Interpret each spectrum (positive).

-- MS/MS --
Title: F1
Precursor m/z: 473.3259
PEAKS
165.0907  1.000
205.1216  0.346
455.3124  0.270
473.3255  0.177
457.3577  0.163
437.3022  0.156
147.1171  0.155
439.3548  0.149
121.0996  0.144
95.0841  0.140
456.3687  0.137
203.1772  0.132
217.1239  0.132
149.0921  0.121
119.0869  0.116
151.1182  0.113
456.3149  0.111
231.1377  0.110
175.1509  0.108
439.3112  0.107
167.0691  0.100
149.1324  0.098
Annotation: C29H45O5+; most likely C29H44O5 as [M+H]+. No structure assigned. Observed at 9.9 min.

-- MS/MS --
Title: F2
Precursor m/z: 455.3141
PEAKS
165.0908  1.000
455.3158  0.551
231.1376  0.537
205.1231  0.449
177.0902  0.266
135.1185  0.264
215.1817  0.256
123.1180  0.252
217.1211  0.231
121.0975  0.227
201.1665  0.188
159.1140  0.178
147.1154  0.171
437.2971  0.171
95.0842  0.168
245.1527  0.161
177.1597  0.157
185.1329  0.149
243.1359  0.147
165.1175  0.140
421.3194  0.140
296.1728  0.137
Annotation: Tentative composition C29H43O4+. Observed at 10.0 min.

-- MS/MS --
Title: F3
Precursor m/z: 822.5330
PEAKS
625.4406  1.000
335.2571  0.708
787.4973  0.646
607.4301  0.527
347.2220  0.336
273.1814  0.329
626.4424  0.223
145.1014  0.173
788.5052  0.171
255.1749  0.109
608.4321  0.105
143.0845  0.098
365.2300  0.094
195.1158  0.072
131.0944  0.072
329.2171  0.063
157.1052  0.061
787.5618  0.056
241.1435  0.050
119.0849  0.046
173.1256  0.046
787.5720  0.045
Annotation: Mass differences fit H2O + NH3 to 787.4973. By mass alone: 145.1014 C11H13+. Formula: undetermined. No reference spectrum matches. Observed at 10.2 min.

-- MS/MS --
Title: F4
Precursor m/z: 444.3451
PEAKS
151.0738  1.000
191.1054  0.981 C12H15O2+
409.3085  0.870 C28H41O2+
203.1768  0.311
109.1003  0.310 C8H13+
135.1172  0.241
327.2304  0.229 C22H31O2+
205.1216  0.146 C13H17O2+
410.3073  0.145
245.2262  0.139 C18H29+
189.1609  0.097
299.1954  0.096
161.1294  0.090
163.1459  0.090
219.1367  0.089 C14H19O2+
192.1107  0.089
147.1143  0.069
191.1791  0.068 C14H23+
193.1242  0.067
165.0893  0.067
444.3481  0.066 precursor
149.1296  0.065
Annotation: C28H46NO3+; most likely C28H42O3 as [M+NH4]+. No structure assigned. Class: Prenol lipids. Observed at 10.2 min.

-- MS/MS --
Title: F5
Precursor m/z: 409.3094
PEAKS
151.0753  1.000 C9H11O2+
191.1064  0.951 C12H15O2+
409.3078  0.921 precursor
203.1793  0.440 C15H23+
205.1219  0.371 C13H17O2+
109.0998  0.327
245.2240  0.210
165.0901  0.149 C10H13O2+
189.1649  0.106
217.1200  0.088
327.2328  0.087
149.1320  0.083
191.1801  0.082
147.1150  0.076
219.1325  0.068
192.1093  0.067
246.2314  0.062
107.0863  0.055
105.0678  0.053
95.0833  0.052
271.2451  0.051
299.2027  0.051
Annotation: Ion formula C28H41O2+; adduct and structure open. A better scan would help confirm this. Observed at 10.2 min.

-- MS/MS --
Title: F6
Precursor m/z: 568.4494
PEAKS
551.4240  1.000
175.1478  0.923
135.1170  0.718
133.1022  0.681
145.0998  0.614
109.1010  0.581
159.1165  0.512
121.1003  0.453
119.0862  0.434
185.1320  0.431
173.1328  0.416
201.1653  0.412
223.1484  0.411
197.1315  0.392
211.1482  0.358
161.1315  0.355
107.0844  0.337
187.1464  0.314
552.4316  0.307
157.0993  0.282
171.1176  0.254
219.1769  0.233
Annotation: By mass alone: 159.1165 C12H15+, 109.1010 C8H13+. Formula: undetermined. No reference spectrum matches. Observed at 10.3 min.

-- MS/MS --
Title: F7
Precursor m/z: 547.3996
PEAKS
529.3893  1.000 C33H53O5+
269.1745  0.826 C15H25O4+
335.2623  0.340
191.1791  0.174 C14H23+
93.0704  0.137 C7H9+
159.1196  0.127
149.1255  0.123
261.2150  0.111
119.0877  0.109
105.0692  0.107 C8H9+
195.1458  0.103
262.2217  0.089
335.2892  0.086
123.1218  0.085
425.3620  0.073 C26H49O4+
177.1292  0.071
150.1379  0.069
318.1494  0.069
394.1040  0.066
164.1543  0.065
203.1364  0.064
219.2064  0.063
Annotation: Tentative composition C33H55O6+. Observed at 10.4 min.

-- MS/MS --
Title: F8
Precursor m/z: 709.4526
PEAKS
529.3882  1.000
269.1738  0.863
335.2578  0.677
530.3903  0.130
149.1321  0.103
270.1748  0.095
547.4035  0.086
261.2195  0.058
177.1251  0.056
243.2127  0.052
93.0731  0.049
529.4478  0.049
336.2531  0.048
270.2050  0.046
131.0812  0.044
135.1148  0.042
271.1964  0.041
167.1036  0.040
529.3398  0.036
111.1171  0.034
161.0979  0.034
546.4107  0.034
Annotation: Mass differences fit C6H12O6 to 529.3882. Formula: undetermined. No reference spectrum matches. Observed at 10.4 min.

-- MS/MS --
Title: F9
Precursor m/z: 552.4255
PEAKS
175.1468  1.000 C13H19+
145.1000  0.715 C11H13+
135.1168  0.604
119.0856  0.509 C9H11+
133.1001  0.504
201.1637  0.432 C15H21+
552.4296  0.329 precursor
173.1315  0.323 C13H17+
121.1005  0.320
109.1009  0.314 C8H13+
161.1318  0.295
187.1476  0.278 C14H19+
176.1516  0.231
160.1201  0.224
159.1154  0.204
157.1017  0.201 C12H13+
253.1924  0.201
171.1156  0.200 C13H15+
146.1033  0.199
107.0831  0.198
93.0701  0.189 C7H9+
221.1289  0.165
Annotation: Tentative composition C32H58NO6+. Observed at 10.4 min.

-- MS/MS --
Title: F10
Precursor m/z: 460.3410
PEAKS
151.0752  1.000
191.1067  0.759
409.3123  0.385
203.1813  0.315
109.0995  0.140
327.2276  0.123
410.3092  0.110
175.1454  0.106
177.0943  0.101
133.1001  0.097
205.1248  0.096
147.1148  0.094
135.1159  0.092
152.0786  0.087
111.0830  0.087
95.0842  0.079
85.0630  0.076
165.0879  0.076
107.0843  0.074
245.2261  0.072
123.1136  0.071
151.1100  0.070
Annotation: By mass alone: 151.0752 C9H11O2+. Formula: undetermined. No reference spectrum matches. Observed at 10.4 min.

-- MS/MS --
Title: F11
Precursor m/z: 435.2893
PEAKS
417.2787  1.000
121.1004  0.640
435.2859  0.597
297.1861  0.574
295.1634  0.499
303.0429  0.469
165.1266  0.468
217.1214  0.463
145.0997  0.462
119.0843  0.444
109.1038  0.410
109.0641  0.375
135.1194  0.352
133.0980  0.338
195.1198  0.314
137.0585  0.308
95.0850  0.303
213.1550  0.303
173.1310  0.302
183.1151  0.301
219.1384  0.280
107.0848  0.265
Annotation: Tentative composition C29H39O3+. Observed at 10.5 min.

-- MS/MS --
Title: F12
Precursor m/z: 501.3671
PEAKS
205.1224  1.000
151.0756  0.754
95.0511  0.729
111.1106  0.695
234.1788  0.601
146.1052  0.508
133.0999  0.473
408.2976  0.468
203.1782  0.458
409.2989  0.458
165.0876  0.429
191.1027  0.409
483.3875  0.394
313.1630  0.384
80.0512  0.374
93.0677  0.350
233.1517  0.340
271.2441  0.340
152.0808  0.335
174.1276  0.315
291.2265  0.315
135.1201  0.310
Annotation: By mass alone: 174.1276 C12H16N+, 151.0756 C9H11O2+. Formula: undetermined. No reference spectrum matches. Observed at 10.5 min.

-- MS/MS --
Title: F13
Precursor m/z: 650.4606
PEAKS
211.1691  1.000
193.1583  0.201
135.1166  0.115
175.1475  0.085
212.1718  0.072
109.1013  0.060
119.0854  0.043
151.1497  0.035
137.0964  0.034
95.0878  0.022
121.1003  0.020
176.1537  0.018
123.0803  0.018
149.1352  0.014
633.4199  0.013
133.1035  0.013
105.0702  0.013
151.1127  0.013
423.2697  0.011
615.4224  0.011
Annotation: By mass alone: 109.1013 C8H13+. Formula candidates: C37H64NO8+ (score 0.42, explains 74%). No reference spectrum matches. Observed at 10.5 min.

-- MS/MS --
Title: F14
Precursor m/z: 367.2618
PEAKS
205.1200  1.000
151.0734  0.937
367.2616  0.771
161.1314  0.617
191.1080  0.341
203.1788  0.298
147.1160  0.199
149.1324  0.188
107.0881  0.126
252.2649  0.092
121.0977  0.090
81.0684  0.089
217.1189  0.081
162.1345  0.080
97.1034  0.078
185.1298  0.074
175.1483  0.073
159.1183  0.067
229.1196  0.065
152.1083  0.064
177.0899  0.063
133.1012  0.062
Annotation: Tentative composition C25H35O2+. This ion alone may not settle the call. Observed at 10.5 min.

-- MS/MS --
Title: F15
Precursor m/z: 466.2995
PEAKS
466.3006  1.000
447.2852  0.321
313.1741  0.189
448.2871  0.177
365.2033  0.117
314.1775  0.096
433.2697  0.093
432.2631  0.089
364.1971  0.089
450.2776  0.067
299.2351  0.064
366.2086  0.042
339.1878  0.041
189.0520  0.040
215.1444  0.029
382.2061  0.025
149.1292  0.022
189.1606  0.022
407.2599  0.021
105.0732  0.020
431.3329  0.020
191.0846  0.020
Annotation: Mass differences fit H2O to 448.2871. Formula: undetermined. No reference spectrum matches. Observed at 10.6 min.

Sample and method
Source: Euphorbia hirta
Mass spectrometer: Maxis II q-TOF
Study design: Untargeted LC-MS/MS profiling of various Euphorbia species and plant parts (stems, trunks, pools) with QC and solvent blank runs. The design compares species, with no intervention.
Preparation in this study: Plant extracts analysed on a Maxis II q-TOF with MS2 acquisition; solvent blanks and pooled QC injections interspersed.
Dataset: Various plant parts
Tags: Euphorbia, LC-MS
Accession: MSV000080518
